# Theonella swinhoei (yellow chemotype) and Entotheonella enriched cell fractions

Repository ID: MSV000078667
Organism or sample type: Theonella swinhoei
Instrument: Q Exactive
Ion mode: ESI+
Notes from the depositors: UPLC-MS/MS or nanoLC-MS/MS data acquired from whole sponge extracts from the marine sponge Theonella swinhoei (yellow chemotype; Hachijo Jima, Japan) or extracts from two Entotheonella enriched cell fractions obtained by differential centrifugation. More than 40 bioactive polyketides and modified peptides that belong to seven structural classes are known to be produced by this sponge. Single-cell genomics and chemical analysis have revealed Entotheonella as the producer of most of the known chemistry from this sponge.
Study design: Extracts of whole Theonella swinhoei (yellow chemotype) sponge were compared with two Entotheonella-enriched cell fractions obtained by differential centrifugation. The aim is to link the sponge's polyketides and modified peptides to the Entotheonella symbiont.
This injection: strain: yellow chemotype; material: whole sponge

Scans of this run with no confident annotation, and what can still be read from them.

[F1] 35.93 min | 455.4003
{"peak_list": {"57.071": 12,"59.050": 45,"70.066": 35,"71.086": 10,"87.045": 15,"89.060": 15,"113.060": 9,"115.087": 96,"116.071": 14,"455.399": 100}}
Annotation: Low-mass fragments fit 116.071 C5H10NO2+, 115.087 C5H11N2O+, 113.060 C6H9O2+, 89.060 C4H9O2+, 87.045 C4H7O2+, 71.086 C5H11+, 70.066 C4H8N+, 59.050 C3H7O+. Commonly read as 89.060 (polyethylene glycol unit), 70.066 (proline immonium), though other structures fit.

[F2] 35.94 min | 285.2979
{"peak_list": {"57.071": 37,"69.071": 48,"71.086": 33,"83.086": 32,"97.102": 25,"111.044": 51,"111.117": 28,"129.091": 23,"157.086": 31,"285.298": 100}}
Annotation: Low-mass fragments fit 83.086 C6H11+, 71.086 C5H11+, 69.071 C5H9+.

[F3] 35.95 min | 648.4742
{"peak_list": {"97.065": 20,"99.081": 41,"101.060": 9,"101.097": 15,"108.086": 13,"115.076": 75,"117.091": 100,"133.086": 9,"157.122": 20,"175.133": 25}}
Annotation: Low-mass fragments fit 117.091 C6H13O2+, 115.076 C6H11O2+, 101.097 C6H13O+, 101.060 C5H9O2+, 99.081 C6H11O+, 97.065 C6H9O+.
